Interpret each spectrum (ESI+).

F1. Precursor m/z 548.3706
>30%: 184.073 [C5H15NO4P+] | 5-30%: 86.096 [C5H12N+],104.106 [C5H14NO+],124.998,146.982,176.990,207.996,341.305 [C21H41O3+],462.252,486.267,487.273,489.293,530.356,548.372 [precursor]
Interpretation: Likely the lipid LPC 20:2 (C28H54NO7P, [M+H]+). Elutes at 241 s.

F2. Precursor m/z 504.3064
>30%: 184.072,341.303 [C21H41O3+ (loss of C2H7NNaO4P)],461.262 [C21H43NaO7P+ (loss of C2H5N)] | 5-30%: 120.965,145.997 [C2H6NNaO3P+],164.011,176.995,195.000,342.308,377.228,443.257,444.251,462.265,504.310 [precursor]
Interpretation: Likely the lipid LPE 18:0 (C23H48NO7P, [M+Na]+). A better scan would help confirm this. Elutes at 244 s.

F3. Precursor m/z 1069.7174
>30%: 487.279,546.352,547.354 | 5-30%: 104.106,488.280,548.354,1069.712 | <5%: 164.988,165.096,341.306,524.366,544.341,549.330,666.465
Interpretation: Ion formula C52H108N2NaO14P2+; adduct and structure open. Much of the strong signal is not assigned to this ion. Elutes at 251 s.

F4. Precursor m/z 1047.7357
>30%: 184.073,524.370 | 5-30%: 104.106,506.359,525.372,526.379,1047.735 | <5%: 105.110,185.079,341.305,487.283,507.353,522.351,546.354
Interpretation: Best ion formula, uncertain: C52H109N2O14P2+. Much of the strong signal is not assigned to this ion. Elutes at 252 s.

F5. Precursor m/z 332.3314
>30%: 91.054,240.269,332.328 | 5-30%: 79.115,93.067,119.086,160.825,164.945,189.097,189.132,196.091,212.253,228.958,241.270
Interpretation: Ion formula C23H42N+; adduct and structure open. A better scan would help confirm this. Elutes at 255 s.

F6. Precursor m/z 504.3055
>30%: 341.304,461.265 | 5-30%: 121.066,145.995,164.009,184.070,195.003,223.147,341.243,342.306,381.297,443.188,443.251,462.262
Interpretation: Ion formula C23H48NNaO7P+; adduct and structure open. A better scan would help confirm this. Elutes at 255 s.

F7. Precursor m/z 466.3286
>30%: 294.316 [C20H40N+ (loss of C3H9O6P)] | 5-30%: 109.100,155.014,219.188,295.318,299.155,312.324 [C20H42NO+ (loss of C3H7O5P)],313.329,392.299,448.317 [C23H47NO5P+ (loss of H2O)],466.329 [precursor] | <5%: 136.053,140.073,144.077
Interpretation: Likely formula C23H48NO6P ([M+H]+, ion C23H49NO6P+). Likely class: Glycerophospholipids. A better scan would help confirm this. Elutes at 257 s.

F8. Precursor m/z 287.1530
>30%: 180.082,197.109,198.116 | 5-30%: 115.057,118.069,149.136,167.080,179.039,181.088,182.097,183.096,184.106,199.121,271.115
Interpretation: Best ion formula, uncertain: C20H19N2+. A better scan would help confirm this. Elutes at 259 s.

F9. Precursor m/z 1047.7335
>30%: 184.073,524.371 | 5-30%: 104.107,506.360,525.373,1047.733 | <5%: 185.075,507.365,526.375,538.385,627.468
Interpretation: Ion formula C52H109N2O14P2+; adduct and structure open. Much of the strong signal is not assigned to this ion. Elutes at 261 s.

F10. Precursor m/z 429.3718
>30%: 165.091 [C10H13O2+] | 5-30%: 85.026,125.057,135.080 [C9H11O+],136.081,137.097,137.131,145.105,163.074 [C10H11O2+],166.095,184.068,205.123,267.260,429.366 [precursor]
Interpretation: Ion formula C29H49O2+; adduct and structure open. A better scan would help confirm this. Elutes at 271 s.

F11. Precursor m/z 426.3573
>30%: 85.028 [C4H5O2+],165.091 [C10H13O2+] | 5-30%: 112.998,117.073,119.088,137.095 [C9H13O+],144.099,147.107,169.024,184.995,191.107,313.274 [C22H35N+•],314.286,426.360 [precursor]
Interpretation: Best ion formula, uncertain: C25H48NO4+. Elutes at 272 s.

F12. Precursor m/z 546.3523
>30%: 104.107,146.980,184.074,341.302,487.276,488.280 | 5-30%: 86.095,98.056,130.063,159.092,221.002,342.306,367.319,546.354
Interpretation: Ion formula C26H54NNaO7P+; adduct and structure open. Elutes at 274 s.

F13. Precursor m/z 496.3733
>30%: 184.073 [C5H15NO4P+],322.346 [C22H44N+ (loss of C3H11O6P)] | 5-30%: 81.070 [C6H9+],104.105,105.105,124.999 [C2H6O4P+],142.005,155.007,185.073,199.040,313.274,323.351,340.356 [C22H46NO+ (loss of C3H9O5P)],478.333
Interpretation: Likely formula C25H54NO6P ([M+H]+, ion C25H55NO6P+). Likely class: Glycerophospholipids. Elutes at 306 s.

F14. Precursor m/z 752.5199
>30%: 184.072 [C5H15NO4P+] | 5-30%: 124.998,146.981,547.476,569.460,570.457,571.463,693.444 [C39H66O8P+ (loss of C3H9N)],752.519 [precursor] | <5%: 164.990,236.239,571.406,694.454,695.460
Interpretation: Best ion formula, uncertain: C42H75NO8P+. Elutes at 308 s.

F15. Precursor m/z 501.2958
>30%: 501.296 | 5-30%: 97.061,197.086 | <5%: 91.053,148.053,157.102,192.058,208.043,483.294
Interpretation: Best ion formula, uncertain: C24H47NaO7P+. Another ion of the same compound would help confirm this. Elutes at 328 s.

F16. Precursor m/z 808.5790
>30%: 146.981 [C2H5NaO4P+],184.073 | 5-30%: 164.989,185.075,603.535 [C39H71O4+],605.550 [C39H73O4+],625.517,626.516,627.533,749.507 [C41H75NaO8P+ (loss of C3H9N)],750.509,751.520 [C41H77NaO8P+ (loss of C3H7N)],806.561,808.582 [precursor]
Interpretation: Best ion formula, uncertain: C44H84NNaO8P+. Likely class: Glycerophospholipids. A better scan would help confirm this. Elutes at 338 s.

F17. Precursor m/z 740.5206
>30%: 146.982,184.074 [C5H15NO4P+] | 5-30%: 155.010 [C3H8O5P+],164.003,535.470 [C34H63O4+],536.477 [C30H67NO4P+],557.461,558.454,559.456,601.522,681.448 [C38H66O8P+ (loss of C3H9N)],682.442 [C37H65NO8P+ (loss of C4H10)],684.468 [C38H69O8P+•],740.520 [precursor]
Interpretation: Best ion formula, uncertain: C41H75NO8P+. Likely class: Glycerophospholipids. Elutes at 354 s.

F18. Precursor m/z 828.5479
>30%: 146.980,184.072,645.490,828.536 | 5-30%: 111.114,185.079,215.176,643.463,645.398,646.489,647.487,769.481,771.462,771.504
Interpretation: Ion formula C46H80NNaO8P+; adduct and structure open. A better scan would help confirm this. Elutes at 358 s.

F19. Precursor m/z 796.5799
>30%: 146.982,184.073 [C5H15NO4P+] | 5-30%: 86.095 [C5H12N+],162.957,164.995,185.077,591.534 [C38H71O4+],611.464 [C32H68O8P+ (loss of C13H15N)],613.511,614.511,737.500,738.513,739.481,796.578 [precursor]
Interpretation: Best ion formula, uncertain: C45H83NO8P+. Elutes at 361 s.

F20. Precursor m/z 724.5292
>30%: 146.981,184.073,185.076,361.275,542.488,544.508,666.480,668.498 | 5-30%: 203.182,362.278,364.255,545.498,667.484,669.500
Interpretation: Unknown. Elutes at 366 s.

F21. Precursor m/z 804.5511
>30%: 146.981,184.073 [C5H15NO4P+] | 5-30%: 185.076,599.502 [C39H67O4+],619.470,620.472,621.487 [C41H65O4+ (loss of C5H14NO4P)],622.488,625.518 [C41H69O4+ (loss of C5H10NO4P)],743.463,802.530,804.552 [precursor] | <5%: 744.463,745.476 [C43H70O8P+ (loss of C3H9N)]
Interpretation: Likely the lipid PC 38:7 (C46H78NO8P, [M+H]+). Elutes at 377 s.

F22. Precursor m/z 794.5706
>30%: 184.073 [C5H15NO4P+] | 5-30%: 146.980,185.077,737.504 | <5%: 86.097,120.967,124.999 [C2H6O4P+],164.993,186.076,608.462,613.507,624.510,778.540,794.578
Interpretation: Likely formula C45H80NO8P ([M+H]+, ion C45H81NO8P+). Likely class: Glycerophospholipids. A better scan would help confirm this. Elutes at 387 s.

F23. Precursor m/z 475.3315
>30%: 258.185 [C17H24NO+] | 5-30%: 160.106,184.072,215.132,216.138 [C14H18NO+],228.138 [C15H18NO+],242.155,243.161 [C16H21NO+•],259.189,275.149 | <5%: 198.128,214.128,229.141,260.193
Interpretation: Best ion formula, uncertain: C31H43N2O2+. A better scan would help confirm this. Elutes at 401 s.

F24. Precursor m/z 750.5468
>30%: 184.073 [C5H15NO4P+] | 5-30%: 109.102 [C8H13+],146.980,177.091 [C11H13O2+],185.075,186.079,361.277 [C20H41O3S+],693.459 | <5%: 86.094,133.087,175.143,385.272 [C25H37O3+],569.457 [C34H65O4S+ (loss of C6H16NO3P)],748.655
Interpretation: Tentatively CCCCCCCCCCCCCCCC(=O)OCC(COP([O-])(=S)OCC[N+](C)(C)C)OC(=O)CCCCCCCCCCCCCCC or a related isomer (C40H80NO7PS, [M+H]+). Likely class: Glycerophospholipids. Elutes at 403 s.
Possible structures (probability): 0.30 palmitoyl monothiophosphatidylcholine, CCCCCCCCCCCCCCCC(=O)OCC(COP(=O)(O)OCC[N+](C)(C)C)SC(=O)CCCCCCCCCCCCCCC as [M]+; 0.18 palmitoyl monothiophosphatidylcholine, CCCCCCCCCCCCCCCC(=O)OCC(COP(=O)([O-])OCC[N+](C)(C)C)SC(=O)CCCCCCCCCCCCCCC as [M+H]+; 0.04 CCCCCCCCCCCCCCCC(=O)OCC(COP([O-])(=S)OCC[N+](C)(C)C)OC(=O)CCCCCCCCCCCCCCC as [M+H]+; 0.48 something else

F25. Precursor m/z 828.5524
>30%: 146.981 [C2H5NaO4P+],623.500,645.482,646.485,769.474 [C43H71NaO8P+ (loss of C3H9N)],770.485 [C43H72NaO8P+•],828.548 [precursor] | 5-30%: 145.101 [C11H13+],164.989,184.072,239.237 [C16H31O+],647.495,824.656,825.656
Interpretation: Ion formula C46H80NNaO8P+; adduct and structure open. Likely class: Glycerophospholipids. Elutes at 421 s.

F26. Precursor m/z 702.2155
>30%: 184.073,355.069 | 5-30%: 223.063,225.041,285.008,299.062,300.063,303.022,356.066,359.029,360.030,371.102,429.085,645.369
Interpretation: Reads as siloxane background ion. Elutes at 424 s.

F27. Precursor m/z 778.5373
>30%: 146.981,184.072 [C5H15NO4P+] | 5-30%: 164.990,185.074,574.490,577.521 [C40H67NO+•],595.477,596.474,599.496,719.461 [C41H68O8P+ (loss of C3H9N)],720.462,721.463,723.486,778.541 [precursor]
Interpretation: Likely formula C44H76NO8P ([M+H]+, ion C44H77NO8P+). Likely class: Glycerophospholipids. Elutes at 427 s.

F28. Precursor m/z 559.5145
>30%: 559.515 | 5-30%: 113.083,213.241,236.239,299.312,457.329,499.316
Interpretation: Best ion formula, uncertain: C34H68N2NaO2+. Another ion of the same compound would help confirm this. Elutes at 436 s.

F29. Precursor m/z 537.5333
>30%: 282.278 [C18H36NO+],283.282 | 5-30%: 236.239,252.269,261.793,264.268 [C18H34N+],265.269,280.240,281.298,282.221,284.288,299.302,300.295,497.277
Interpretation: Likely formula C34H68N2O2 ([M+H]+, ion C34H69N2O2+). A better scan would help confirm this. Elutes at 438 s.
Possible structures for C34H68N2O2 [M+H]+ (probability): 0.25 N-[2-(hexadecanoylamino)ethyl]hexadecanamide, CCCCCCCCCCCCCCCC(=O)NCCNC(=O)CCCCCCCCCCCCCCC; 0.03 2-hexyl-N-[2-(2-hexyldecanoylamino)ethyl]decanamide, CCCCCCCCC(CCCCCC)C(=O)NCCNC(=O)C(CCCCCC)CCCCCCCC; 0.72 something else

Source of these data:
Organism or sample type: Mus musculus
MS platform: impact
Study design: Fecal metabolomics of ApoE knockout mice kept under normal oxygen or hypoxia, with some animals also given antibiotics. The design tests how hypoxia and antibiotic treatment change the fecal metabolome.
Genotype: ApoE knockout
Material: feces
Title: ApoE-Knockout Mice Hypoxia Antibiotics
